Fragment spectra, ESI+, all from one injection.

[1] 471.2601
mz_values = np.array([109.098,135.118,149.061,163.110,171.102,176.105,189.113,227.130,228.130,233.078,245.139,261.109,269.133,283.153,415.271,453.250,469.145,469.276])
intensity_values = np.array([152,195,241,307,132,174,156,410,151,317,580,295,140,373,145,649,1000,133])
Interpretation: Neutral losses: H2O to 453.250. By mass alone: 171.102 C9H15O3+. Observed at 4.8 min.

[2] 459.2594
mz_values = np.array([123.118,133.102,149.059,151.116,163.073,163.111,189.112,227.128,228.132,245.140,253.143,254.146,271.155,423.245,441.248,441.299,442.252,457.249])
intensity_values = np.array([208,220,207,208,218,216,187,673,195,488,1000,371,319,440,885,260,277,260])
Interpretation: Neutral losses: H2O to 441.248. By mass alone: 133.102 C10H13+. Observed at 4.8 min.

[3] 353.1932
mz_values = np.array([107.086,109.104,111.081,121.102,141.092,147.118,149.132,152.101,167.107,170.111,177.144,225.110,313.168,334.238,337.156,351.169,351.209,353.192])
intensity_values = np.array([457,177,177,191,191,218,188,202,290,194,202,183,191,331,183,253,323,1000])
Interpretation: Tentative composition C17H30NaO6+. This ion alone may not settle the call. Observed at 4.8 min.

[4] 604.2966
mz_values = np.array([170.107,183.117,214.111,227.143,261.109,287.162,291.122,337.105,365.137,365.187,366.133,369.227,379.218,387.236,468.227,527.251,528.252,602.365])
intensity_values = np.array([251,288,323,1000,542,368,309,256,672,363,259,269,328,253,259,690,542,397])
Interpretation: Tentative composition C28H46NO13+. This ion alone may not settle the call. Observed at 4.8 min.

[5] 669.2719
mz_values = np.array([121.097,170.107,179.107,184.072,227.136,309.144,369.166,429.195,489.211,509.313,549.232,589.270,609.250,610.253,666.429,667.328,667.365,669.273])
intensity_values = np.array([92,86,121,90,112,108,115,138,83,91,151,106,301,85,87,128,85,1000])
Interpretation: Neutral losses: C2H4O2 to 609.250. Observed at 4.9 min.

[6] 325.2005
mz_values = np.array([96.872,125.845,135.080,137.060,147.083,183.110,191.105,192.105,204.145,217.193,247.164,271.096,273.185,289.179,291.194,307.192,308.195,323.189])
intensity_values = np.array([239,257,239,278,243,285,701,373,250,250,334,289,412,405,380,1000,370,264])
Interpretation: Neutral losses: 2 H2O to 289.179. Tentative composition C18H29O5+. This scan alone may not settle the call. Much of the strong signal is not assigned to this ion. Observed at 4.9 min.

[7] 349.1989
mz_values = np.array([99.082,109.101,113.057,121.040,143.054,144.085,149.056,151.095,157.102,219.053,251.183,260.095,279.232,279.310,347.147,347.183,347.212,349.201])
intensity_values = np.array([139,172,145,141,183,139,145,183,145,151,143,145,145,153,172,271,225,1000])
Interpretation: Tentative composition C18H30NaO5+. This ion alone may not settle the call. Observed at 4.9 min.

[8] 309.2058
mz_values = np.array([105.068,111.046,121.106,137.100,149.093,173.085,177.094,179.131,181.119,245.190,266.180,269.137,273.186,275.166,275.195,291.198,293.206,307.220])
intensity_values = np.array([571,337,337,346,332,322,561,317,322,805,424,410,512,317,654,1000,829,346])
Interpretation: Neutral losses: CH2O2 + H2O to 245.190. Tentative composition C18H29O4+. This scan alone may not settle the call. Much of the strong signal is not assigned to this ion. Observed at 4.9 min.

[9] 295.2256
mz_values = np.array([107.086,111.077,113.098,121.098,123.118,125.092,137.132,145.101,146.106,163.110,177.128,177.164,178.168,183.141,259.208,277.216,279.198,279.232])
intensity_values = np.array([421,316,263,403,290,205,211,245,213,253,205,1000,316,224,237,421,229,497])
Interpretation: Neutral losses: H2O to 277.216. Ion formula C18H31O3+; adduct and structure open. This scan alone may not settle the call. Much of the strong signal is not assigned to this ion. Observed at 4.9 min.

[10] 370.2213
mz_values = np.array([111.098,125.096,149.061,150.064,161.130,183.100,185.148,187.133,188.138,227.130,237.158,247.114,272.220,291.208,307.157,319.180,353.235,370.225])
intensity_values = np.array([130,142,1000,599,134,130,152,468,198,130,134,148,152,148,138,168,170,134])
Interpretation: No confident match or formula. Observed at 4.9 min.

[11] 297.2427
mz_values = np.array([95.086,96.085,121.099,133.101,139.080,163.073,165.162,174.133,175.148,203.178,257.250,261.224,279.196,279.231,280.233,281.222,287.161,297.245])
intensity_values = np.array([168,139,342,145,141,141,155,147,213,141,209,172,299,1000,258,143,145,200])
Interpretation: Neutral losses: H2O to 279.231. Ion formula C18H33O3+; adduct and structure open. Much of the strong signal is not assigned to this ion. Observed at 4.9 min.

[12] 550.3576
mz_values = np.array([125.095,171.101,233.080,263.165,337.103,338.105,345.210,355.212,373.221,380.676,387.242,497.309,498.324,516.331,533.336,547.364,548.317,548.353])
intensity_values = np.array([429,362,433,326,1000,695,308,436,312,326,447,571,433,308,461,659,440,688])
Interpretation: Unassigned. Observed at 5.0 min.

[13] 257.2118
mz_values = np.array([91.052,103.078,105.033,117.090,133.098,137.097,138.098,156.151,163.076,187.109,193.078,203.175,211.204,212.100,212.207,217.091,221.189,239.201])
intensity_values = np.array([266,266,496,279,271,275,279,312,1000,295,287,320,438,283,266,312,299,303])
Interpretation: Neutral losses: H2O to 239.201. Observed at 5.0 min.

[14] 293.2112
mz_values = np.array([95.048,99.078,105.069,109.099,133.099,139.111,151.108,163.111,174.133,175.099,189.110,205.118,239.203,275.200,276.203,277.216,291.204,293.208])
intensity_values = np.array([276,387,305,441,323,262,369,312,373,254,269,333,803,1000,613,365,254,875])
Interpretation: Neutral losses: H2O to 275.200. Observed at 5.0 min.

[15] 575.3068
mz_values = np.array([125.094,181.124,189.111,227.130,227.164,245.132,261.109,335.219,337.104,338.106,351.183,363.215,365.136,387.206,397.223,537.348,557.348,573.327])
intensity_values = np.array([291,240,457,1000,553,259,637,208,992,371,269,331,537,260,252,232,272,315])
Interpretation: Ion formula C28H47O12+; adduct and structure open. This scan alone may not settle the call. Much of the strong signal is not assigned to this ion. Observed at 5.0 min.

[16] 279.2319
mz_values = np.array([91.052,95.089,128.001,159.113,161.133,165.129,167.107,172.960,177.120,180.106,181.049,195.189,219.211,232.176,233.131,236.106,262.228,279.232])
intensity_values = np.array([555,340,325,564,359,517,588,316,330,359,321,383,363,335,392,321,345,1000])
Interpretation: Neutral losses: C2H4O2 to 219.211. Ion formula C18H31O2+; adduct and structure open. Much of the strong signal is not assigned to this ion. Observed at 5.0 min.

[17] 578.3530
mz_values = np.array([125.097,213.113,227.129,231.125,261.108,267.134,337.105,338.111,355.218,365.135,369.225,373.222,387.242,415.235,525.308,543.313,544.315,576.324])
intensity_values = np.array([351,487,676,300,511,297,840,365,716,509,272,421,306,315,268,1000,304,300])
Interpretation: Neutral losses: H2O + NH3 to 543.313. Tentative composition C28H52NO11+. This scan alone may not settle the call. Observed at 5.1 min.

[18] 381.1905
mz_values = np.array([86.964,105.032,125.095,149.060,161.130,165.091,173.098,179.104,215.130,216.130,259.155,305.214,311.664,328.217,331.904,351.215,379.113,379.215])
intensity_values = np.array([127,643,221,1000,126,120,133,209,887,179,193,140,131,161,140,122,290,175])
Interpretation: Tentative composition C20H29O7+. This scan alone may not settle the call. Much of the strong signal is not assigned to this ion. Observed at 5.1 min.

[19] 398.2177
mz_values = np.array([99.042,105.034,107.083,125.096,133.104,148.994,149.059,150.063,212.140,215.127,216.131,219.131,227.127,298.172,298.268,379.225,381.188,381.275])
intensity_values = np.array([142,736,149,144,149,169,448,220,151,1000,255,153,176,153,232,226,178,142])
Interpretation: Tentative composition C20H32NO7+. Observed at 5.1 min.

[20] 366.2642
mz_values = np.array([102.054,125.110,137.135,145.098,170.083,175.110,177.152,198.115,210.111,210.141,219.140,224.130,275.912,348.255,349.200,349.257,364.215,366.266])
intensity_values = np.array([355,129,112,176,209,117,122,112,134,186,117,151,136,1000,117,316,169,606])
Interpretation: Tentative composition C21H36NO4+. Observed at 5.1 min.

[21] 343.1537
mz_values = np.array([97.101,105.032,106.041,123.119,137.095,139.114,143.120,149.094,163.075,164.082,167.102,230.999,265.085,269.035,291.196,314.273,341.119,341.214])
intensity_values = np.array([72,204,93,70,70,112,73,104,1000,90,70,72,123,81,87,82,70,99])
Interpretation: Likely Di(propylene glycol) dibenzoate, CC(COCC(C)OC(=O)c1ccccc1)OC(=O)c1ccccc1 or a close isomer (C20H22O5, [M+H]+). (p = 0.74). Observed at 5.1 min.
Ranked candidates for C20H22O5 [M+H]+: Di(propylene glycol) dibenzoate, CC(COCC(C)OC(=O)c1ccccc1)OC(=O)c1ccccc1 (0.43) | 3-(3-benzoyloxypropoxy)propyl benzoate, O=C(OCCCOCCCOC(=O)c1ccccc1)c1ccccc1 (0.06) | 2-(2-benzoyloxypropoxy)propyl benzoate, CC(COC(=O)c1ccccc1)OCC(C)OC(=O)c1ccccc1 (0.05) | not listed (0.46)

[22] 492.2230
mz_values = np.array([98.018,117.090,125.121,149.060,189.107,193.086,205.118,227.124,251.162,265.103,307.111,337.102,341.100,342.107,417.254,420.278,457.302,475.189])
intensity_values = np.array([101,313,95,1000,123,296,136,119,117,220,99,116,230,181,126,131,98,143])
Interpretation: Likely formula C25H30O9 ([M+NH4]+, ion C25H34NO9+). This scan alone may not settle the call. (p = 0.86). Observed at 5.1 min.

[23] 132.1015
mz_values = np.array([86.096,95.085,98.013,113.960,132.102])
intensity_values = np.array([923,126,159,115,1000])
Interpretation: Neutral losses: CH2O2 to 86.096. Likely formula C6H13NO2 ([M+H]+, ion C6H14NO2+). (p = 0.80). Observed at 5.2 min.
Ranked candidates for C6H13NO2 [M+H]+: Isoleucine, CCC(C)C(N)C(=O)O (0.26) | Leucine, CC(C)CC(N)C(=O)O (0.04) | not listed (0.70)

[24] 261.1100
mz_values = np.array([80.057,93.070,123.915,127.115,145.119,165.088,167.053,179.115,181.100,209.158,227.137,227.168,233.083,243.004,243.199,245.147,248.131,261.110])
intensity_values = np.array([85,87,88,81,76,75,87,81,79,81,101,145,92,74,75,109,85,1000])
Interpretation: Tentative composition C13H18NaO4+. This scan alone may not settle the call. Observed at 5.2 min.

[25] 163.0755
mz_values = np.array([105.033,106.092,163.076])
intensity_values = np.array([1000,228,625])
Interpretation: Likely formula C10H10O2 ([M+H]+, ion C10H11O2+). This scan alone may not settle the call. (p = 0.79). Observed at 5.3 min.
Ranked candidates for C10H10O2 [M+H]+: Allyl benzoate, C=CCOC(=O)c1ccccc1 (0.20) | Benzoylacetone, CC(=O)CC(=O)c1ccccc1 (0.09) | 1-(7-methoxycyclohepta-1,3,4,6-tetraen-1-yl)ethanone, COC1=CC=C=CC=C1C(C)=O (0.04) | not listed (0.67)

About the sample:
Source: Homo sapiens
Mass spectrometer: maXis
Preparation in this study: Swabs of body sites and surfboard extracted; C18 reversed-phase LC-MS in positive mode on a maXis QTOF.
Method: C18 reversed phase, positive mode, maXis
Material: skin swab: Ear
Title: Surferbiome Ireland
